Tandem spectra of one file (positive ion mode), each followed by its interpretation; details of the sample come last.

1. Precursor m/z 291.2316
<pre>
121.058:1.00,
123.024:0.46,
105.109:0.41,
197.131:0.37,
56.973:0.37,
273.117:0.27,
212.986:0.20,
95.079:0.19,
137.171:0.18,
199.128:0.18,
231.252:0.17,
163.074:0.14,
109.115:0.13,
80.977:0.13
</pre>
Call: No formula scored well. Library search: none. It comes off at 2199 s.

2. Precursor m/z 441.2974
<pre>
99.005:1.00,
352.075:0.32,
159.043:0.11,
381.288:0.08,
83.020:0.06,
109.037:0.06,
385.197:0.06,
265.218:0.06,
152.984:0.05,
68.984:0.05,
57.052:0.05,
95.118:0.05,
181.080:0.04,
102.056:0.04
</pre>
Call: Best ion formula, uncertain: C26H42NaO4+. It comes off at 2199 s.
Peak formulas, by exact mass: 159.043 C10H7O2+; 99.005 C2H4NaO3+

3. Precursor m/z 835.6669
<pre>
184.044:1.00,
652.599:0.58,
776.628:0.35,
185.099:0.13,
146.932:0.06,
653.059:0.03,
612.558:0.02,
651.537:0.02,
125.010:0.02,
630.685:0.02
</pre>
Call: Best ion formula, uncertain: C47H93N2NaO6P+. It comes off at 2199 s.

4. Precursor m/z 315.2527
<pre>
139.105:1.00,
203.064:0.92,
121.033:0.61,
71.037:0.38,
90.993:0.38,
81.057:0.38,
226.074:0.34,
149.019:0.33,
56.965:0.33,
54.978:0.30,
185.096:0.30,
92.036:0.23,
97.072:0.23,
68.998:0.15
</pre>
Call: The ion is C18H35O4+. A better scan would help confirm this. Some main peaks are unassigned, so the spectrum may be mixed. It comes off at 2200 s.

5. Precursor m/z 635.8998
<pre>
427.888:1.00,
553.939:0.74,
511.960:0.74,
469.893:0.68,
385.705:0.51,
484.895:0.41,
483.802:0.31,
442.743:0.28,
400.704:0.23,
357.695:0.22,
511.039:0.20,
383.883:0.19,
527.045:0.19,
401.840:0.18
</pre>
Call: Likely inorganic or metal-containing ion. It comes off at 2199 s.

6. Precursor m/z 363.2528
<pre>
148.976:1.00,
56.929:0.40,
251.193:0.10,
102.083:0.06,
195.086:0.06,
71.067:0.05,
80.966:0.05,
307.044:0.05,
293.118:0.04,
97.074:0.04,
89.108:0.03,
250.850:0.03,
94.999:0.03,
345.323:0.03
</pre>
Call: The ion is C22H35O4+. A better scan would help confirm this. Some main peaks are unassigned, so the spectrum may be mixed. It comes off at 2199 s.

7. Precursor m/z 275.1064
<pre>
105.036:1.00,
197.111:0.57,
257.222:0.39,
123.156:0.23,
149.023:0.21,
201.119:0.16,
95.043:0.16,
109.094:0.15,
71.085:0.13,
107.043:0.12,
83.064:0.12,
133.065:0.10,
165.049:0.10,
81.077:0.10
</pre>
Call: Neutral losses: C6H12O6 to 95.043. No formula scored well. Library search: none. It comes off at 2199 s.

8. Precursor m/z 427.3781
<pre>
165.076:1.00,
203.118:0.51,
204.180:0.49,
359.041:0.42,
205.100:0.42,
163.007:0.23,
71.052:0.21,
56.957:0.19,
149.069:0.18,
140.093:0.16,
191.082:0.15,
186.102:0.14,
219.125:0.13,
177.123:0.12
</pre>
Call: Best ion formula, uncertain: C26H51O4+. A better scan would help confirm this. Some main peaks are unassigned, so the spectrum may be mixed. It comes off at 2200 s.

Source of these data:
Species: Homo sapiens
MS platform: Orbitrap Eclipse
Sample: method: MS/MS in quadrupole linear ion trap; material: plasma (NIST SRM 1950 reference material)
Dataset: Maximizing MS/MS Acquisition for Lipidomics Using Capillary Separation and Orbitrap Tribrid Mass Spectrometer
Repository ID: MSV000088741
